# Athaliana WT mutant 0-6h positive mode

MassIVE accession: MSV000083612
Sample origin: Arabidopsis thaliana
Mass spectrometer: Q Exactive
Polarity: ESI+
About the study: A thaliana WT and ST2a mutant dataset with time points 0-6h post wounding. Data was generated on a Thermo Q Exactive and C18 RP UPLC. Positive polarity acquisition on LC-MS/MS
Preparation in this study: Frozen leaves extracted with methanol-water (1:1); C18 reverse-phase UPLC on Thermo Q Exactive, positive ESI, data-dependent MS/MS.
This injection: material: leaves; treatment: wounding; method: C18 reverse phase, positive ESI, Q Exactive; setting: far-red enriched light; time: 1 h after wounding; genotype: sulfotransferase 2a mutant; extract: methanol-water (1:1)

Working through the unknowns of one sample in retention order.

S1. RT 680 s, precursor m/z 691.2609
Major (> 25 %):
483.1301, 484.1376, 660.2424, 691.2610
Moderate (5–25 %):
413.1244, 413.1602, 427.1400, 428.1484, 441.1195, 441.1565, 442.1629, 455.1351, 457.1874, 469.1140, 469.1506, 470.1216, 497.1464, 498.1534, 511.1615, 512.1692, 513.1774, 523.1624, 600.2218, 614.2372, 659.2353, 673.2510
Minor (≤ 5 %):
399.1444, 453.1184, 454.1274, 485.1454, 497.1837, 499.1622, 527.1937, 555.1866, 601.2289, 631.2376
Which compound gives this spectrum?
Tentative formulas, best first: C34H43O15+, score 0.67. Top candidate: [M+H]+ of C34H42O15. Under C34H43O15+: peaks explained: 673.2510 C34H41O14+, 659.2353 C33H39O14+, 601.2289 C31H37O12+, 555.1866 C29H31O11+, 527.1937 C28H31O10+, 513.1774 C27H29O10+, 511.1615 C27H27O10+, 499.1622 C26H27O10+, 497.1837 C27H29O9+, 497.1464 C26H25O10+, 485.1454 C25H25O10+, 483.1301 C25H23O10+, 469.1506 C25H25O9+, 469.1140 C24H21O10+, 457.1874 C25H29O8+, 455.1351 C24H23O9+, 453.1184 C24H21O9+, 441.1565 C24H25O8+, 441.1195 C23H21O9+, 427.1400 C23H23O8+, 413.1602 C23H25O7+, 413.1244 C22H21O8+, 399.1444 C22H23O7+.

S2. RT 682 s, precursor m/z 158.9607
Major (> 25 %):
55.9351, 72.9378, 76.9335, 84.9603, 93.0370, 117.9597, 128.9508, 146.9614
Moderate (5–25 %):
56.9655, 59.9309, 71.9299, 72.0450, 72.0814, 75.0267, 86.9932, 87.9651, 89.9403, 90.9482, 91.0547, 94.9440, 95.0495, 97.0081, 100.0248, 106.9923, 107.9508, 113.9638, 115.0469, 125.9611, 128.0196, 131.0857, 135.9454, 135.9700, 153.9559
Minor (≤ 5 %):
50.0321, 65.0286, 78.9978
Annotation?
Reads as inorganic or metal-containing ion. (p = 0.80)

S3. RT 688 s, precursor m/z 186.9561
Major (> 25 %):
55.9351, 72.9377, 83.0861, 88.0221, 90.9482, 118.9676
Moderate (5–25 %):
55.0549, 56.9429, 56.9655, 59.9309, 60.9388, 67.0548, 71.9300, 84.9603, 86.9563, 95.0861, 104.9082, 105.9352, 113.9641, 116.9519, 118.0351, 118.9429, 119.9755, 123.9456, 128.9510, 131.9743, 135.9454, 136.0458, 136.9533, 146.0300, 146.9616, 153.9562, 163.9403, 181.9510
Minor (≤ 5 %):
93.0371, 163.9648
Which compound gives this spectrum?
Reads as inorganic or metal-containing ion. (p = 0.80)

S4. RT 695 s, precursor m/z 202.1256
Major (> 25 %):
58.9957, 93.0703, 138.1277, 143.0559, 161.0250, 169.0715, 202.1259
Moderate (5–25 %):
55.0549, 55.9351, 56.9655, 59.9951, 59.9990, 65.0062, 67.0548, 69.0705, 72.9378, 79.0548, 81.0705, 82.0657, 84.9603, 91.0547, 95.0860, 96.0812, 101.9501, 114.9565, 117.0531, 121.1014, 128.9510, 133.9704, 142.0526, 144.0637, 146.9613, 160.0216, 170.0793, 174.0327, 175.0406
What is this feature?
[M+H]+ of C10H19NOS, probably 9-methanesulfinylnonanenitrile, C[S+]([O-])CCCCCCCCC#N.

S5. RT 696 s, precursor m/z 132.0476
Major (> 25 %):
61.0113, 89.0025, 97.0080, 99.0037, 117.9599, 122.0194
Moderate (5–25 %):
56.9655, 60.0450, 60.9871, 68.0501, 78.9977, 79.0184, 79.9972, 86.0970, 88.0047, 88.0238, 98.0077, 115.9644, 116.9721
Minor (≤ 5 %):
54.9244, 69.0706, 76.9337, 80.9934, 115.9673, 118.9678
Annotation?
Low-mass fragments fit 68.0501 C4H6N+, 60.0450 C2H6NO+.

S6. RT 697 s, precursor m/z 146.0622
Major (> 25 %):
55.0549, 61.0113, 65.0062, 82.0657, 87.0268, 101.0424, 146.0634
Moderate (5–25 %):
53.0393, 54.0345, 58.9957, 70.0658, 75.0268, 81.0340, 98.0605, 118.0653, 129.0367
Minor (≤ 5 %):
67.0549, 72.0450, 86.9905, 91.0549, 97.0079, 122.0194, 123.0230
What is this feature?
C6H12NOS+; most likely C6H11NOS as [M+H]+. No structure assigned. (p = 0.85).
Fragment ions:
  53.0393 C4H5+ (loss of C2H7NOS)
  54.0345 C3H4N+ (loss of C3H8OS)
  55.0549 C4H7+ (loss of C2H5NOS)
  58.9957 C2H3S+ (loss of C4H9NO)
  61.0113 C2H5S+ (loss of C4H7NO)
  65.0062 CH5OS+ (loss of C5H7N)
  70.0658 C4H8N+ (loss of C2H4OS)
  75.0268 C3H7S+ (loss of C3H5NO)
  81.0340 C5H5O+ (loss of CH7NS)
  82.0657 C5H8N+ (loss of CH4OS)
  87.0268 C4H7S+ (loss of C2H5NO)
  98.0605 C5H8NO+ (loss of CH4S)
  101.0424 C5H9S+ (loss of CH3NO)
  129.0367 C6H9OS+ (loss of NH3)
  146.0634 C6H12NOS+ precursor

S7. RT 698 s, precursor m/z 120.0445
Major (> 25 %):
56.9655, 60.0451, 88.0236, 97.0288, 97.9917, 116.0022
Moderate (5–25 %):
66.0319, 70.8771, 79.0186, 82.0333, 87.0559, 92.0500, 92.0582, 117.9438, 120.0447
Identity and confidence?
Low-mass fragments fit 92.0500 C6H6N+, 79.0186 C5H3O+.

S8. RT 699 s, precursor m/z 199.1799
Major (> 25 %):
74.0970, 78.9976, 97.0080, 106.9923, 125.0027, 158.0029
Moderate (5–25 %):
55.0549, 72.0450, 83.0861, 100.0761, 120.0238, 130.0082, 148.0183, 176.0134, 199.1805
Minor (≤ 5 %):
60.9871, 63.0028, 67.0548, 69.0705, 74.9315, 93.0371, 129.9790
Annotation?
C11H23N2O+; most likely C11H22N2O as [M+H]+. No structure assigned. Some main peaks are unassigned, so the spectrum may be mixed.

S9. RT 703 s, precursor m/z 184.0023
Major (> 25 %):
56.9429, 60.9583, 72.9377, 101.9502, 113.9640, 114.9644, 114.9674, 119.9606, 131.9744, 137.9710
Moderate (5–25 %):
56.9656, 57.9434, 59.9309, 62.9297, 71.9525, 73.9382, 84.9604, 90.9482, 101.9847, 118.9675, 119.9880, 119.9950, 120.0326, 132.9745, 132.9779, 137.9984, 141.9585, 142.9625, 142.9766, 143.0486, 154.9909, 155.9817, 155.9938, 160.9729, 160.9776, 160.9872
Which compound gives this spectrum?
Reads as inorganic or metal-containing ion. (p = 0.80)

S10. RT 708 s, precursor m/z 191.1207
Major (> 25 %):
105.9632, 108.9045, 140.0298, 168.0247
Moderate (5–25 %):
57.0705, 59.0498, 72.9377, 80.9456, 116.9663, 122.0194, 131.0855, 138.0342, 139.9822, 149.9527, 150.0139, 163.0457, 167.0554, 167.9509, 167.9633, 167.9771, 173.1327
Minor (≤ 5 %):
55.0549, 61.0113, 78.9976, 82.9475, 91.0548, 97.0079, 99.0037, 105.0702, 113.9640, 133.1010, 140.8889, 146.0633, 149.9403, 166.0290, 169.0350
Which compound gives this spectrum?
Low-mass fragments fit 59.0498 C3H7O+, 57.0705 C4H9+.

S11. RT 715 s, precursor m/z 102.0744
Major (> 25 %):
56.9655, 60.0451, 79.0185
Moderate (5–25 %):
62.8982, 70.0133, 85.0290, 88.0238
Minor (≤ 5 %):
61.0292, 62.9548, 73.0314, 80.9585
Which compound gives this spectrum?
No annotation.

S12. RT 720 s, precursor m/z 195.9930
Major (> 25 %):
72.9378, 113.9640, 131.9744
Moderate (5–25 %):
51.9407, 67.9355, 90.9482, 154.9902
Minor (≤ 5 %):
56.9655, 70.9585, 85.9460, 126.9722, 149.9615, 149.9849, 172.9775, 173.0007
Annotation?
Reads as inorganic or metal-containing ion. (p = 0.80)

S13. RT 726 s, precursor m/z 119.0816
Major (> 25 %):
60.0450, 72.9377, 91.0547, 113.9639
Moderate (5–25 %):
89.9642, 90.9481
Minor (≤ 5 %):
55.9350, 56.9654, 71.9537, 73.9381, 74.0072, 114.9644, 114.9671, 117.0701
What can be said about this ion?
Ion formula probably C4H11N2O2+. Some main peaks are unassigned, so the spectrum may be mixed.

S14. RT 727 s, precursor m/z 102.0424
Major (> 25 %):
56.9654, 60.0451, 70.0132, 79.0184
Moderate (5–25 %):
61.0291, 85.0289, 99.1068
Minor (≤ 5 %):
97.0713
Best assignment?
Low-mass fragments fit 61.0291 C2H5O2+, 60.0451 C2H6NO+.

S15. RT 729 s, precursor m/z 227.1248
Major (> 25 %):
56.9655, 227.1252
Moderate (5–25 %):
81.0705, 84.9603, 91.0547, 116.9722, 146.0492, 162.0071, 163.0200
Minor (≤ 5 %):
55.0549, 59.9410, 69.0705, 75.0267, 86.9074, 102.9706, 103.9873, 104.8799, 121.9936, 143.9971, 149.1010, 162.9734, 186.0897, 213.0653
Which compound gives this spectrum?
Ion formula probably C10H20NaO4+. This spectrum alone may not be enough to confirm it.

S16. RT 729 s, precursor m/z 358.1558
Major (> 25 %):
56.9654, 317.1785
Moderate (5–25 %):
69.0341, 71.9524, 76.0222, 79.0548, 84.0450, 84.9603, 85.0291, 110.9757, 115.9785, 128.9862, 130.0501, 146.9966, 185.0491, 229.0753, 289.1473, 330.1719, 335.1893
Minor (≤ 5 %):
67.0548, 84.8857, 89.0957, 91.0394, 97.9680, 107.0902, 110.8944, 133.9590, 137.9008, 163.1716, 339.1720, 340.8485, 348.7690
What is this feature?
Low-mass fragments fit 130.0501 C5H8NO3+, 85.0291 C4H5O2+, 84.0450 C4H6NO+, 79.0548 C6H7+, 69.0341 C4H5O+. Possible markers: 84.0450 (glutamate or glutamine fragment).
